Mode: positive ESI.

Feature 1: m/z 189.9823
134.0964	7
172.9556	100	C7H3Cl2O+ loss of NH3
189.9822	79	C7H6Cl2NO+ precursor
Assignment: Composition C7H6Cl2NO+; not identified further. Class: Benzene and substituted derivatives. This scan alone may not settle the call. (p = 0.98). Retention 5.4 min.

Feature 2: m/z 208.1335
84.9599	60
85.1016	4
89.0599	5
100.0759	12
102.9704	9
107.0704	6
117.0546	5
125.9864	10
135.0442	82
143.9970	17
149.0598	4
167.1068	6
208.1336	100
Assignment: Composition C12H18NO2+; not identified further. Retention 7.4 min.

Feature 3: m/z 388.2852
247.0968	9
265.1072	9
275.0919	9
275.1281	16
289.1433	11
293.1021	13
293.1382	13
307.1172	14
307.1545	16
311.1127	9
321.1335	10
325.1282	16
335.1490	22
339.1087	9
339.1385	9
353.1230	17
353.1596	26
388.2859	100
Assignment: No annotation. Retention 5.5 min.

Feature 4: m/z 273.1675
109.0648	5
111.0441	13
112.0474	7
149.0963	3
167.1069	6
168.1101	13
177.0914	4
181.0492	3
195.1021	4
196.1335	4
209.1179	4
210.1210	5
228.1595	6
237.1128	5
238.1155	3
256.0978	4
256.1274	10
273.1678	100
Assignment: Composition C12H26NaO5+; not identified further. This ion alone may not settle the call. Retention 4.7 min.

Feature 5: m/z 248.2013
83.0857	2	C6H11+
107.0857	3	C8H11+
114.1278	6	C7H16N+
121.1014	3	C9H13+
123.1171	4	C9H15+
132.0811	3	C9H10N+
135.0805	47	C9H11O+
139.1118	8	C9H15O+
157.1224	9
166.1228	9	C10H16NO+ loss of C6H10
167.1069	2
185.1173	30
206.1173	3
230.1180	2
230.1902	2	C16H24N+ loss of H2O
231.1230	2
248.2010	100	C16H26NO+ precursor
Assignment: C16H26NO+; most likely C16H25NO as [M+H]+. No structure assigned. (p = 0.72). Retention 5.9 min.

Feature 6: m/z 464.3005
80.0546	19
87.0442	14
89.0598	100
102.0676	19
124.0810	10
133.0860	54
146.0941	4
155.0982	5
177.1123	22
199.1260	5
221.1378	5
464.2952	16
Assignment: Candidate ion formulas, none certain: C26H42NO6+, score 0.25. By mass alone: 133.0860 C6H13O3+, 89.0598 C4H9O2+, 87.0442 C4H7O2+. Commonly read as 133.0860 (polyethylene glycol unit), 89.0598 (polyethylene glycol unit), though other structures fit. Retention 6.1 min.

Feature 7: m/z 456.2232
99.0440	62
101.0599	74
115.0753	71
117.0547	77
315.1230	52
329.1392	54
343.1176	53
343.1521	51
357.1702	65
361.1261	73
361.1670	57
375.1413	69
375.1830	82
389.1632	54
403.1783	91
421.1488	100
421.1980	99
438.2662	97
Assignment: Composition C22H34NO9+; not identified further. This scan alone may not settle the call. Retention 6.0 min.

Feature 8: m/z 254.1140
162.0301	4
180.0404	36	C7H6N3O3+ loss of C4H10O
208.0718	100	C9H10N3O3+ loss of C2H6O
254.1146	21	C11H16N3O4+ precursor
Assignment: C11H16N3O4+; most likely C11H15N3O4 as [M+H]+. No structure assigned. (p = 0.75). Retention 7.3 min.
Chance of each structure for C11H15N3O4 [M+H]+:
diethyl 2-[(1H-pyrazol-5-ylamino)methylidene]propanedioate, CCOC(=O)C(=CNc1ccn[nH]1)C(=O)OCC 6%
diethyl 2,6-diaminopyridine-3,5-dicarboxylate, CCOC(=O)c1cc(C(=O)OCC)c(N)nc1N 5%
other 89%

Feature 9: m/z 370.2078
87.0442	63	C4H7O2+
89.0598	19	C4H9O2+
99.0442	61	C5H7O2+
101.0598	19	C5H9O2+
115.0755	34	C6H11O2+
115.1118	54	C7H15O+
117.0547	47	C5H9O3+
163.1329	25	C8H19O3+
191.1642	100	C10H23O3+
271.1330	16
289.1073	16
289.1435	29
307.1542	18
317.1386	31
335.1119	22
335.1494	46
353.1225	18
353.1604	30
Assignment: C15H32NO9+; most likely C15H28O9 as [M+NH4]+. No structure assigned. Class: Carboxylic acids and derivatives. This scan alone may not settle the call. (p = 0.90). Retention 5.2 min.
Chance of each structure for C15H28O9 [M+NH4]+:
COC(=O)CCOCCOCCOCCOCCOCCC(=O)O 8%
COC(=O)CCOCCOCCOCCOCCOCC(=O)OC 3%
other 89%

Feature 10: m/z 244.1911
181.0860	3
194.1539	10	C12H20NO+ loss of CH6O2
226.1803	48	C13H24NO2+ loss of H2O
244.1910	100	C13H26NO3+ precursor
Assignment: C13H26NO3+; most likely C13H25NO3 as [M+H]+. No structure assigned. (p = 0.89). Retention 3.8 min.
Chance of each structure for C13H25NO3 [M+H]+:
N-Undecanoylglycine, CCCCCCCCCCC(=O)NCC(=O)O 13%
other 87%

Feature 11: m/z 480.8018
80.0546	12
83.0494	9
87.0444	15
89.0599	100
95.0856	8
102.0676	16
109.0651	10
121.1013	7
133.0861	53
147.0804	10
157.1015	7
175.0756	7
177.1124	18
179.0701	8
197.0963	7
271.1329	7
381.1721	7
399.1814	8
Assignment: By mass alone: 157.1015 C12H13+, 133.0861 C6H13O3+, 121.1013 C9H13+, 109.0651 C7H9O+, 95.0856 C7H11+, 89.0599 C4H9O2+, 87.0444 C4H7O2+, 83.0494 C5H7O+. Commonly read as 133.0861 (polyethylene glycol unit), 89.0599 (polyethylene glycol unit), though other structures fit. Retention 5.5 min.

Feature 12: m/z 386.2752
87.0441	8	C4H7O2+
89.0598	100	C4H9O2+
101.0599	6	C5H9O2+
103.0754	29	C5H11O2+
117.0547	11	C5H9O3+
133.0859	60	C6H13O3+
147.1016	22	C7H15O3+
177.1123	13	C8H17O4+
191.1277	10	C9H19O4+
287.1279	8
291.1229	6
305.1388	12
311.2064	7	C14H31O7+ loss of C3H9NO
323.1495	7
333.1337	11
351.1447	18
369.1549	10
369.2488	16	C17H37O8+ loss of NH3
Assignment: C17H40NO8+; most likely C17H36O8 as [M+NH4]+. No structure assigned. Class: Organooxygen compounds. (p = 0.83). Retention 4.7 min.

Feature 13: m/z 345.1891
83.0495	2	C5H7O+
93.0700	2	C7H9+
95.0493	2	C6H7O+
109.0648	2	C7H9O+
133.1013	2	C10H13+
135.0803	2	C9H11O+
145.1015	2	C11H13+
157.1014	2	C12H13+
161.0961	2	C11H13O+
185.1149	26	C8H18NaO3+
189.0914	2	C12H13O2+
249.1125	2
273.1679	6	C12H26NaO5+ loss of C3H4O2
299.1289	2
299.1644	2
310.1375	3
328.1470	2
345.1886	100	C15H30NaO7+ precursor
Assignment: C15H30NaO7+; most likely C15H30O7 as [M+Na]+. No structure assigned. This ion alone may not settle the call. (p = 0.75). Retention 5.6 min.

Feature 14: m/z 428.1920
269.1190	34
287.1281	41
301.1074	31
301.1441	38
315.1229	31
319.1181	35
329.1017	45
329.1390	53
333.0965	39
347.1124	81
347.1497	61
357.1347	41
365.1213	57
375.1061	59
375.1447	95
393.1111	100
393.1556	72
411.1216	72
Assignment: Losses from the precursor: H2O + NH3 to 393.1556. Retention 4.0 min.

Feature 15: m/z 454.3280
196.1332	15	C11H18NO2+
227.1756	74	C12H23N2O2+
228.1597	28	C12H22NO3+
341.1754	4
359.1479	3
373.2024	3
401.2003	3
419.1678	5
419.2073	6
437.1725	4
454.3279	100	C24H44N3O5+ precursor
Assignment: Ion formula probably C24H44N3O5+. (p = 0.64). Retention 7.1 min.

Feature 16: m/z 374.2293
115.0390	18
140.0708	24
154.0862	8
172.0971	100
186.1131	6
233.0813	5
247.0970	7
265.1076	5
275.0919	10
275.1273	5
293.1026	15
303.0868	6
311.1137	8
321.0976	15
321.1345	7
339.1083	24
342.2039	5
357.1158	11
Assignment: Candidate ion formulas, none certain: C17H32N3O6+, score 0.10. By mass alone: 172.0971 C8H14NO3+, 154.0862 C8H12NO2+, 140.0708 C7H10NO2+, 115.0390 C5H7O3+. Retention 2.8 min.

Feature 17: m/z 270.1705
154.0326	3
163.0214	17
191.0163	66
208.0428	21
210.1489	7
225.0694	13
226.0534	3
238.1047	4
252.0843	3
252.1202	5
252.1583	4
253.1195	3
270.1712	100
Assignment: Ion formula probably C14H24NO4+. Some main peaks are unassigned, so the spectrum may be mixed. Retention 2.7 min.

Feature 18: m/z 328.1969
85.0287	7	C4H5O2+
87.0442	6	C4H7O2+
89.0599	4	C4H9O2+
114.0914	7
117.0548	6	C5H9O3+
117.0912	21	C6H13O2+
127.0392	9	C6H7O3+
131.1068	19	C7H15O2+
135.1018	5	C6H15O3+
149.1174	100	C7H17O3+
247.0778	6
275.0923	5
292.1188	4
293.1043	6
310.0931	4
310.1310	8
311.1201	8
Assignment: Ion formula probably C13H30NO8+. (p = 0.64). Retention 2.7 min.

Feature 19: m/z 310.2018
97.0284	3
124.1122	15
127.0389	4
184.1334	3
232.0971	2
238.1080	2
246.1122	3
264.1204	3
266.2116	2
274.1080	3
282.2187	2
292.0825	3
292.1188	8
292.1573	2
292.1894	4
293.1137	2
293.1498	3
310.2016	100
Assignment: Ion formula probably C17H28NO4+. This ion alone may not settle the call. Retention 3.0 min.

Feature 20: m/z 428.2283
255.1388	38
273.1481	37
287.1643	43	C18H23O3+
297.1488	34	C19H21O3+
315.1593	73	C19H23O4+
319.1543	36	C18H23O5+
329.1752	37	C20H25O4+ loss of CH9NO4
333.1330	39	C18H21O6+ loss of C3H13NO2
333.1700	66	C19H25O5+ loss of C2H9NO3
343.1540	54	C20H23O5+ loss of CH11NO3
347.1856	54	C20H27O5+ loss of CH7NO3
361.1652	73	C20H25O6+ loss of CH9NO2
375.1811	62	C21H27O6+ loss of 2 H2O + NH3
379.1324	38
379.1790	63
393.1522	38
393.1941	100
411.2102	46
Assignment: C21H34NO8+; most likely C21H30O8 as [M+NH4]+. No structure assigned. (p = 0.95). Retention 7.5 min.

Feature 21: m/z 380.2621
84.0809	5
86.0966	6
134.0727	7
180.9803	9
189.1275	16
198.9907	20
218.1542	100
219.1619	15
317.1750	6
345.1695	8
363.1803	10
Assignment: Candidate ion formulas, none certain: C22H38NO2S+, score 0.10. By mass alone: 86.0966 C5H12N+. Retention 7.9 min.

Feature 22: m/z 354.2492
85.0285	9	C4H5O2+
87.0442	48	C4H7O2+
99.0441	31	C5H7O2+
111.0442	7	C6H7O2+
115.1118	19	C7H15O+
143.0699	7	C7H11O3+
145.0860	100	C7H13O3+
191.1643	35	C10H23O3+
231.1380	8
245.1539	8
259.1328	10
273.1487	16
291.1591	17
301.1438	11
319.1541	34
319.1903	9
337.1273	7
337.1645	22
Assignment: C16H36NO7+; most likely C16H32O7 as [M+NH4]+. No structure assigned. This scan alone may not settle the call. (p = 0.87). Retention 6.8 min.

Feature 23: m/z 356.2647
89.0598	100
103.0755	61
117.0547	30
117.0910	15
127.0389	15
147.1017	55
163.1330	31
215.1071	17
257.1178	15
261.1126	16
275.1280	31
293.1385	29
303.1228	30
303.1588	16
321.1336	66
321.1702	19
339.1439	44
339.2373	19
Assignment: C16H38NO7+; most likely C16H34O7 as [M+NH4]+. No structure assigned. Retention 5.1 min.

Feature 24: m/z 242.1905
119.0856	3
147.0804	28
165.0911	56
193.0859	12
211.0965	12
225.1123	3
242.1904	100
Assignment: By mass alone: 119.0856 C9H11+. Retention 8.1 min.

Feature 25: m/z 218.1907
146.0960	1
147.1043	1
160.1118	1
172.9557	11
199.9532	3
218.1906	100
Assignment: Ion formula probably C15H24N+. This ion alone may not settle the call. Retention 7.2 min.

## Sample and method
Source given for the study: environmental samples
Acquired on: Q Exactive
Preparation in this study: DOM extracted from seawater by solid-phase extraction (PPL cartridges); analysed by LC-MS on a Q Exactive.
Setting: coral reef
Material: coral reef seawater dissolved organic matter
Extract: solid-phase extraction (PPL)
Method: Q Exactive LC-MS
Title: DOM - Curacao Coral Reef
Accession: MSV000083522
